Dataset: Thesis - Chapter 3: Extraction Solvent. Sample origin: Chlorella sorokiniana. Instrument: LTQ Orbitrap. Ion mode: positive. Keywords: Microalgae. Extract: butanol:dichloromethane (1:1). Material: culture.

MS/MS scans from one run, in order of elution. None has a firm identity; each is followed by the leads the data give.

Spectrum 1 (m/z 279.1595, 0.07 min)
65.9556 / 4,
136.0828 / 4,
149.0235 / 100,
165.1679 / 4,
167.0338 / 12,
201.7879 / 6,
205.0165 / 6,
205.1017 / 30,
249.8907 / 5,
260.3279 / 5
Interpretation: Ion C16H23O4+, likely [M+H]+ of C16H22O4; structure open. Class: Benzene and substituted derivatives. A better scan would help confirm this. Confidence 0.84.
Fragment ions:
  149.0235: C8H5O3+
  167.0338: C8H7O4+
Possible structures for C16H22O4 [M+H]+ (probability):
  Diisobutyl phthalate, CC(C)COC(=O)c1ccccc1C(=O)OCC(C)C (0.11)
  Dibutyl phthalate, CCCCOC(=O)c1ccccc1C(=O)OCCCC (0.04)
  Octyl hydrogen phthalate, CCCCCCCCOC(=O)c1ccccc1C(=O)O (0.03)
  something else (0.82)

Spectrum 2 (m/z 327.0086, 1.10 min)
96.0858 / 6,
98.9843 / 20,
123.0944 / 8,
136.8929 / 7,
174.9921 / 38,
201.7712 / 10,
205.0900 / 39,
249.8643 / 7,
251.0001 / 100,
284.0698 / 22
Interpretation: Tentative composition C9H19Cl3O4P+. Class: Organic phosphoric acids and derivatives. Confidence 0.58.

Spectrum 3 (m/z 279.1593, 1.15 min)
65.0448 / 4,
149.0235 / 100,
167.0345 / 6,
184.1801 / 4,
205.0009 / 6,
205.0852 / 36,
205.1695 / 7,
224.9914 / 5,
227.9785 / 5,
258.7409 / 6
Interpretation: Ion C16H23O4+, likely [M+H]+ of C16H22O4; structure open. Class: Benzene and substituted derivatives. A better scan would help confirm this. Confidence 0.76.
Fragment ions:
  149.0235: C8H5O3+
  167.0345: C8H7O4+
  205.0852: C12H13O3+ (C4H10O lost)

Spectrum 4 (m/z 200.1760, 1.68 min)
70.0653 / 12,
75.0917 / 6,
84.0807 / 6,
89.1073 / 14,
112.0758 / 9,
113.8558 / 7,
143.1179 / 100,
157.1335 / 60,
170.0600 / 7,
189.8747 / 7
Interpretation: Tentative composition C10H22N3O+. This spectrum alone may not be enough to confirm it. Confidence 0.79.
Fragment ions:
  70.0653: C4H8N+
  75.0917: C3H11N2+
  84.0807: C5H10N+
  89.1073: C4H13N2+
  112.0758: C6H10NO+ (C4H12N2 lost)
  143.1179: C7H15N2O+ (C3H7N lost)
  157.1335: C8H17N2O+ (C2H5N lost)

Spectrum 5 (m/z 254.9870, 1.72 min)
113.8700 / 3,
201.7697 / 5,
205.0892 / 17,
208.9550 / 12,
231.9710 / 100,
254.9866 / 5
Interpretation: Likely inorganic or metal-containing ion. Confidence 0.65.

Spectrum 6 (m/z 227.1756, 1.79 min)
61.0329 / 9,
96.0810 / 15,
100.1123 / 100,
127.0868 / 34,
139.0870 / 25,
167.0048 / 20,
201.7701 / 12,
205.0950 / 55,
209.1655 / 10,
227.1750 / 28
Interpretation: Tentative composition C12H23N2O2+. A better scan would help confirm this. Confidence 0.78.
Fragment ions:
  96.0810: C6H10N+
  100.1123: C6H14N+
  127.0868: C6H11N2O+
  139.0870: C7H11N2O+ (C5H12O lost)
  209.1655: C12H21N2O+ (H2O lost)
  227.1750: precursor

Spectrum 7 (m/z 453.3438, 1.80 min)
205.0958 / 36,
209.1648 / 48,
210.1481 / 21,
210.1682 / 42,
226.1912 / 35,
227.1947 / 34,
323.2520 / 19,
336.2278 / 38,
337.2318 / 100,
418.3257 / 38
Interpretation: Tentative composition C24H45N4O4+. A better scan would help confirm this. Some main peaks are unassigned, so the spectrum may be mixed.

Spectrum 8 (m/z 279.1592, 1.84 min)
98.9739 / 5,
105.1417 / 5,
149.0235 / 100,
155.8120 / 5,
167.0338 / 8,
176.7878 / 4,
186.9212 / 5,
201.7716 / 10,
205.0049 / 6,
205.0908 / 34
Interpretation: Ion C16H23O4+, likely [M+H]+ of C16H22O4; structure open. Class: Benzene and substituted derivatives. A better scan would help confirm this. Confidence 0.90.
Fragment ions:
  149.0235: C8H5O3+
  167.0338: C8H7O4+
Possible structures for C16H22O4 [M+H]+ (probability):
  Dibutyl phthalate, CCCCOC(=O)c1ccccc1C(=O)OCCCC (0.28)
  Diisobutyl phthalate, CC(C)COC(=O)c1ccccc1C(=O)OCC(C)C (0.05)
  Dibutyl terephthalate, CCCCOC(=O)c1ccc(C(=O)OCCCC)cc1 (0.03)
  something else (0.64)

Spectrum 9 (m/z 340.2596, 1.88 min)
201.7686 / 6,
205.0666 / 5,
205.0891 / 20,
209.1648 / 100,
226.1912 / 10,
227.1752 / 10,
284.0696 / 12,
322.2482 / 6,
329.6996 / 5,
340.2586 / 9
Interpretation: Formula candidates: C18H34N3O3+ (score 0.54, explains 38%). Top candidate: [M+H]+ of C18H33N3O3. If C18H34N3O3+: fragments: 322.2482 C18H32N3O2+, 227.1752 C12H23N2O2+, 226.1912 C12H24N3O+, 209.1648 C12H21N2O+. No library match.

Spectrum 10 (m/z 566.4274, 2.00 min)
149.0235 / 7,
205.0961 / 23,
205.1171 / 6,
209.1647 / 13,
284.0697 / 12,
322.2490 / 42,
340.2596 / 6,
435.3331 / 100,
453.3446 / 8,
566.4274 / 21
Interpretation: Tentative composition C30H56N5O5+. Confidence 0.51.
Fragment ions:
  149.0235: C8H5O3+
  205.0961: C9H11N5O+•
  209.1647: C12H21N2O+
  322.2490: C18H32N3O2+
  340.2596: C18H34N3O3+
  435.3331: C24H43N4O3+
  566.4274: precursor

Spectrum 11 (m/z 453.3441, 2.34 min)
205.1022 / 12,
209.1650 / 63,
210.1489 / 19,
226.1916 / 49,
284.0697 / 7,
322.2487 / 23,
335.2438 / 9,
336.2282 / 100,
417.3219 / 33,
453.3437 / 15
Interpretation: Tentative composition C24H45N4O4+. Confidence 0.89.
Fragment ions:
  209.1650: C12H21N2O+
  210.1489: C12H20NO2+
  226.1916: C12H24N3O+
  322.2487: C18H32N3O2+
  335.2438: C18H31N4O2+
  336.2282: C18H30N3O3+
  417.3219: C24H41N4O2+ (2 H2O lost)
  453.3437: precursor

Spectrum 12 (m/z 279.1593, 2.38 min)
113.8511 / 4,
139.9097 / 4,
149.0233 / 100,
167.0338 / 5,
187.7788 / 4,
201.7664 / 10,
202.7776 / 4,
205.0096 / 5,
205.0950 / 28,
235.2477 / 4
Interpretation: Ion C16H23O4+, likely [M+H]+ of C16H22O4; structure open. Class: Benzene and substituted derivatives. A better scan would help confirm this. Confidence 0.90.
Fragment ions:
  149.0233: C8H5O3+
  167.0338: C8H7O4+
Possible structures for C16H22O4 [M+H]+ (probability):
  Dibutyl phthalate, CCCCOC(=O)c1ccccc1C(=O)OCCCC (0.25)
  Diisobutyl phthalate, CC(C)COC(=O)c1ccccc1C(=O)OCC(C)C (0.05)
  Dibutyl terephthalate, CCCCOC(=O)c1ccc(C(=O)OCCCC)cc1 (0.03)
  something else (0.67)

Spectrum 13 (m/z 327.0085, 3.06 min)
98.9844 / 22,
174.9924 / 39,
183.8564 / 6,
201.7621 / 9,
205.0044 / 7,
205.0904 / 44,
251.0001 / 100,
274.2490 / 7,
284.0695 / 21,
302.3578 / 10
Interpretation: The ion is C9H19Cl3O4P+. A better scan would help confirm this.

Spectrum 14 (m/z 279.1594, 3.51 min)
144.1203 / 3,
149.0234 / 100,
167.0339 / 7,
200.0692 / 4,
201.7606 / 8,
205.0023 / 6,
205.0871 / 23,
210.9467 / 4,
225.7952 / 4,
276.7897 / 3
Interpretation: Ion C16H23O4+, likely [M+H]+ of C16H22O4; structure open. Class: Benzene and substituted derivatives. A better scan would help confirm this. Confidence 0.88.
Fragment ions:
  149.0234: C8H5O3+
  167.0339: C8H7O4+
Possible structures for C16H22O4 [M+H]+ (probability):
  Dibutyl phthalate, CCCCOC(=O)c1ccccc1C(=O)OCCCC (0.25)
  Diisobutyl phthalate, CC(C)COC(=O)c1ccccc1C(=O)OCC(C)C (0.08)
  di-sec-butyl phthalate, CCC(C)OC(=O)c1ccccc1C(=O)OC(C)CC (0.03)
  MEHP, CCCCC(CC)COC(=O)c1ccccc1C(=O)O (0.03)
  something else (0.61)

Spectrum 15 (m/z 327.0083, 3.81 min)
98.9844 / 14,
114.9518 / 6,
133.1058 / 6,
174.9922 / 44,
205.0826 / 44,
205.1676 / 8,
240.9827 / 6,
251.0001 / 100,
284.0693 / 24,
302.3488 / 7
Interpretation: The ion is C9H19Cl3O4P+. Class: Organic phosphoric acids and derivatives. A better scan would help confirm this. Confidence 0.96.
Possible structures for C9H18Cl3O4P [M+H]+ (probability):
  Tris(1-chloro-2-propyl)phosphate, CC(CCl)OP(=O)(OC(C)CCl)OC(C)CCl (0.30)
  bis(1-chloropropan-2-yl) 2-chloropropyl phosphate, CC(Cl)COP(=O)(OC(C)CCl)OC(C)CCl (0.03)
  something else (0.67)

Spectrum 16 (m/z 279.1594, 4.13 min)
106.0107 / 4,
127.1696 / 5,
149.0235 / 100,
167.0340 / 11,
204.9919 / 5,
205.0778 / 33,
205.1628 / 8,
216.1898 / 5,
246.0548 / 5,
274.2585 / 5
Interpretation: Ion C16H23O4+, likely [M+H]+ of C16H22O4; structure open. Class: Benzene and substituted derivatives. A better scan would help confirm this. Confidence 0.90.
Fragment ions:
  149.0235: C8H5O3+
  167.0340: C8H7O4+
Possible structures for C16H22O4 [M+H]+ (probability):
  Dibutyl phthalate, CCCCOC(=O)c1ccccc1C(=O)OCCCC (0.27)
  Diisobutyl phthalate, CC(C)COC(=O)c1ccccc1C(=O)OCC(C)C (0.09)
  di-sec-butyl phthalate, CCC(C)OC(=O)c1ccccc1C(=O)OC(C)CC (0.03)
  MEHP, CCCCC(CC)COC(=O)c1ccccc1C(=O)O (0.03)
  something else (0.58)

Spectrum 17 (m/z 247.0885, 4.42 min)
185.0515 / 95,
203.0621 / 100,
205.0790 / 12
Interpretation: Neutral losses: C2H2O to 205.0790. Formula candidates: C14H16O2P+ (score 0.25, explains 52%). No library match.

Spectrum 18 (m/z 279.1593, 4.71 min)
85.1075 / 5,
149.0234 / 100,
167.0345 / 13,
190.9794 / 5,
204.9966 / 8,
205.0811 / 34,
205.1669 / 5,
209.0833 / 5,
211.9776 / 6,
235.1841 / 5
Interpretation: Ion C16H23O4+, likely [M+H]+ of C16H22O4; structure open. Class: Benzene and substituted derivatives. A better scan would help confirm this. Confidence 0.90.
Fragment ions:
  149.0234: C8H5O3+
  167.0345: C8H7O4+
Possible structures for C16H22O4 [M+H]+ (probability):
  Dibutyl phthalate, CCCCOC(=O)c1ccccc1C(=O)OCCCC (0.27)
  Diisobutyl phthalate, CC(C)COC(=O)c1ccccc1C(=O)OCC(C)C (0.09)
  di-sec-butyl phthalate, CCC(C)OC(=O)c1ccccc1C(=O)OC(C)CC (0.03)
  MEHP, CCCCC(CC)COC(=O)c1ccccc1C(=O)O (0.03)
  something else (0.58)

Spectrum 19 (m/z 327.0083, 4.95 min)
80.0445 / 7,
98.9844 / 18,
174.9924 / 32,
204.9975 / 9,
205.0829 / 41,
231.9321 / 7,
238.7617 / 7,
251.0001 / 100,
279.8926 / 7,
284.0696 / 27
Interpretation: Tentative composition C9H19Cl3O4P+. A better scan would help confirm this.

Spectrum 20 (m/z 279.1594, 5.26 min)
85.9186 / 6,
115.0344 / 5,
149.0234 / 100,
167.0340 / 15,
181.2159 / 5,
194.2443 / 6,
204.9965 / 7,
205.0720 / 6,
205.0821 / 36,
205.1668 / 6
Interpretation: Ion C16H23O4+, likely [M+H]+ of C16H22O4; structure open. Class: Benzene and substituted derivatives. A better scan would help confirm this. Confidence 0.75.
Fragment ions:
  149.0234: C8H5O3+
  167.0340: C8H7O4+
Possible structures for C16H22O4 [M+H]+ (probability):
  Dibutyl phthalate, CCCCOC(=O)c1ccccc1C(=O)OCCCC (0.14)
  Diisobutyl phthalate, CC(C)COC(=O)c1ccccc1C(=O)OCC(C)C (0.03)
  Octyl hydrogen phthalate, CCCCCCCCOC(=O)c1ccccc1C(=O)O (0.03)
  something else (0.80)

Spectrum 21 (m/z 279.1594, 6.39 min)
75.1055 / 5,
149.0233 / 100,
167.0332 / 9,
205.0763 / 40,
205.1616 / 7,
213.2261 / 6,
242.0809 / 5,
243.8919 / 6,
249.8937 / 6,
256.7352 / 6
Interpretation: Ion C16H23O4+, likely [M+H]+ of C16H22O4; structure open. Class: Benzene and substituted derivatives. A better scan would help confirm this. Confidence 0.89.
Fragment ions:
  149.0233: C8H5O3+
  167.0332: C8H7O4+
Possible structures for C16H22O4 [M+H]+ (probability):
  Dibutyl phthalate, CCCCOC(=O)c1ccccc1C(=O)OCCCC (0.25)
  Diisobutyl phthalate, CC(C)COC(=O)c1ccccc1C(=O)OCC(C)C (0.08)
  di-sec-butyl phthalate, CCC(C)OC(=O)c1ccccc1C(=O)OC(C)CC (0.03)
  MEHP, CCCCC(CC)COC(=O)c1ccccc1C(=O)O (0.03)
  something else (0.61)

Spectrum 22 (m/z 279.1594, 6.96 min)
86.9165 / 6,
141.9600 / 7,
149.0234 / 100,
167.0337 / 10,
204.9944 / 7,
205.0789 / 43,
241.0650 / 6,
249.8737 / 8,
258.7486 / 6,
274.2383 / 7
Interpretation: Ion C16H23O4+, likely [M+H]+ of C16H22O4; structure open. Class: Benzene and substituted derivatives. A better scan would help confirm this. Confidence 0.90.
Fragment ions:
  149.0234: C8H5O3+
  167.0337: C8H7O4+
Possible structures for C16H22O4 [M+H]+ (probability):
  Dibutyl phthalate, CCCCOC(=O)c1ccccc1C(=O)OCCCC (0.27)
  Diisobutyl phthalate, CC(C)COC(=O)c1ccccc1C(=O)OCC(C)C (0.09)
  di-sec-butyl phthalate, CCC(C)OC(=O)c1ccccc1C(=O)OC(C)CC (0.03)
  MEHP, CCCCC(CC)COC(=O)c1ccccc1C(=O)O (0.03)
  something else (0.58)

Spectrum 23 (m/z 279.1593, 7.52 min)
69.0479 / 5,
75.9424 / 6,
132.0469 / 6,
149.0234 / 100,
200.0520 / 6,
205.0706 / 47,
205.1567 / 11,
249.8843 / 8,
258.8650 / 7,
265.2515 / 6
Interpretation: Ion C16H23O4+, likely [M+H]+ of C16H22O4; structure open. Class: Benzene and substituted derivatives. A better scan would help confirm this. Confidence 0.74.
Fragment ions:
  149.0234: C8H5O3+

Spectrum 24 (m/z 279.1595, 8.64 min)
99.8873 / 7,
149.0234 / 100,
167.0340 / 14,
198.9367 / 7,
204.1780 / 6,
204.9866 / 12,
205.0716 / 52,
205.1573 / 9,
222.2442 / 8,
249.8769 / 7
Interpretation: Ion C16H23O4+, likely [M+H]+ of C16H22O4; structure open. Class: Benzene and substituted derivatives. A better scan would help confirm this. Confidence 0.73.
Fragment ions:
  149.0234: C8H5O3+
  167.0340: C8H7O4+
Possible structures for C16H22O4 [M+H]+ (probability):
  Dibutyl phthalate, CCCCOC(=O)c1ccccc1C(=O)OCCCC (0.14)
  Diisobutyl phthalate, CC(C)COC(=O)c1ccccc1C(=O)OCC(C)C (0.03)
  something else (0.83)

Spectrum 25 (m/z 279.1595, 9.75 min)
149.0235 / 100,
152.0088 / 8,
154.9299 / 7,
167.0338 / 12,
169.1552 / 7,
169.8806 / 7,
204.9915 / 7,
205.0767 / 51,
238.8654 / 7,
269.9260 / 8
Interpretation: Ion C16H23O4+, likely [M+H]+ of C16H22O4; structure open. A better scan would help confirm this. Confidence 0.77.
Fragment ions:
  149.0235: C8H5O3+
  167.0338: C8H7O4+
Possible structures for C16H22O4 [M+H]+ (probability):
  Dibutyl phthalate, CCCCOC(=O)c1ccccc1C(=O)OCCCC (0.22)
  Diisobutyl phthalate, CC(C)COC(=O)c1ccccc1C(=O)OCC(C)C (0.08)
  di-sec-butyl phthalate, CCC(C)OC(=O)c1ccccc1C(=O)OC(C)CC (0.03)
  something else (0.67)

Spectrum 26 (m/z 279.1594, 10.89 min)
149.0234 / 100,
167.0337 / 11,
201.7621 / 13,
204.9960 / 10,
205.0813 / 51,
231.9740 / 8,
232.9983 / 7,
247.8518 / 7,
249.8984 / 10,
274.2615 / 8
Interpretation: Tentatively Dibutyl phthalate, CCCCOC(=O)c1ccccc1C(=O)OCCCC or a related isomer (C16H22O4, [M+H]+). Class: Benzene and substituted derivatives. Confidence 0.60.
Fragment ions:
  149.0234: C8H5O3+
  167.0337: C8H7O4+
Possible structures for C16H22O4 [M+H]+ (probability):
  Dibutyl phthalate, CCCCOC(=O)c1ccccc1C(=O)OCCCC (0.29)
  Diisobutyl phthalate, CC(C)COC(=O)c1ccccc1C(=O)OCC(C)C (0.04)
  something else (0.67)

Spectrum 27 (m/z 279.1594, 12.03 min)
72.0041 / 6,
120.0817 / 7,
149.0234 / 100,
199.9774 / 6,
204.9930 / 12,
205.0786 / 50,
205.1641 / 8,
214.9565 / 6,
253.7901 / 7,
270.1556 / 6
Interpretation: Tentative composition C16H23O4+. Class: Benzene and substituted derivatives. A better scan would help confirm this. Confidence 0.88.
Fragment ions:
  149.0234: C8H5O3+

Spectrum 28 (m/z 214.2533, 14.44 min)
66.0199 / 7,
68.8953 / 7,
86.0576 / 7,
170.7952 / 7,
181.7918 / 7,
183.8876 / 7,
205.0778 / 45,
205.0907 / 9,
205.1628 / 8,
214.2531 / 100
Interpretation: Tentative composition C14H32N+. A better scan would help confirm this.

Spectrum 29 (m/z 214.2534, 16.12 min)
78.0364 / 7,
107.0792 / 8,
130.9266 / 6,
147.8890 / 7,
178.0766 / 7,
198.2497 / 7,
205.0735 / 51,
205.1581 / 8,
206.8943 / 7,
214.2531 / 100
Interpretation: Tentative composition C14H32N+. A better scan would help confirm this.

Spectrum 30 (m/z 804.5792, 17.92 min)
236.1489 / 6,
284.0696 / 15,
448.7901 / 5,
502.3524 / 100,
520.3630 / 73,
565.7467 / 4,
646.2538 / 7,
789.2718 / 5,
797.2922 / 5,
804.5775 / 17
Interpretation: Ion C50H78NO7+, likely [M+H]+ of C50H77NO7; structure open. Confidence 0.91.
Fragment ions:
  236.1489: C10H22NO5+
  502.3524: C30H48NO5+
  520.3630: C30H50NO6+
  804.5775: precursor

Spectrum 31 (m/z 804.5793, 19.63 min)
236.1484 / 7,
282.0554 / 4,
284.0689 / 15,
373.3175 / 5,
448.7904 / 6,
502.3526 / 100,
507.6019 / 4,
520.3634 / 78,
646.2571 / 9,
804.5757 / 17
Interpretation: Ion C50H78NO7+, likely [M+H]+ of C50H77NO7; structure open. Confidence 0.91.
Fragment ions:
  236.1484: C10H22NO5+
  502.3526: C30H48NO5+
  520.3634: C30H50NO6+
  804.5757: precursor

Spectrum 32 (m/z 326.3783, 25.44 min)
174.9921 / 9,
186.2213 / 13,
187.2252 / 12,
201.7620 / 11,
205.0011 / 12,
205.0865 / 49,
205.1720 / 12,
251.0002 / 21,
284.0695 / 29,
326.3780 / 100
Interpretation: Tentative composition C22H48N+. A better scan would help confirm this. Some main peaks are unassigned, so the spectrum may be mixed.

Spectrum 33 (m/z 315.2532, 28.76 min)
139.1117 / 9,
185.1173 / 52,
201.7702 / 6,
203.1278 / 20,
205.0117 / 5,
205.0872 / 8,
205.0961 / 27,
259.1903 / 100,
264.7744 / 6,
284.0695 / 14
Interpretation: Ion C18H35O4+, likely [M+H]+ of C18H34O4; structure open. Class: Fatty Acyls. A better scan would help confirm this. Confidence 0.91.
Fragment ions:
  139.1117: C9H15O+
  185.1173: C10H17O3+
  203.1278: C10H19O4+
  259.1903: C14H27O4+ (C4H8 lost)
Possible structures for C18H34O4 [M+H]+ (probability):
  Dibutyl sebacate, CCCCOC(=O)CCCCCCCCC(=O)OCCCC (0.23)
  1-O-butyl 10-O-(2-methylpropyl) decanedioate, CCCCOC(=O)CCCCCCCCC(=O)OCC(C)C (0.04)
  bis(2-methylpropyl) decanedioate, CC(C)COC(=O)CCCCCCCCC(=O)OCC(C)C (0.03)
  something else (0.70)

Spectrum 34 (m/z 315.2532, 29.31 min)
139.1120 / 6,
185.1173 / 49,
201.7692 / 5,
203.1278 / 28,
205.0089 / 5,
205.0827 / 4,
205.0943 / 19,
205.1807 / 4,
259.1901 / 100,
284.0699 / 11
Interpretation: Ion C18H35O4+, likely [M+H]+ of C18H34O4; structure open. Class: Fatty Acyls. A better scan would help confirm this. Confidence 0.92.
Fragment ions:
  139.1120: C9H15O+
  185.1173: C10H17O3+
  203.1278: C10H19O4+
  205.1807: C11H25O3+
  259.1901: C14H27O4+ (C4H8 lost)
Possible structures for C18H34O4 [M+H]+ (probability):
  Dibutyl sebacate, CCCCOC(=O)CCCCCCCCC(=O)OCCCC (0.23)
  1-O-butyl 10-O-(2-methylpropyl) decanedioate, CCCCOC(=O)CCCCCCCCC(=O)OCC(C)C (0.04)
  bis(2-methylpropyl) decanedioate, CC(C)COC(=O)CCCCCCCCC(=O)OCC(C)C (0.03)
  something else (0.70)
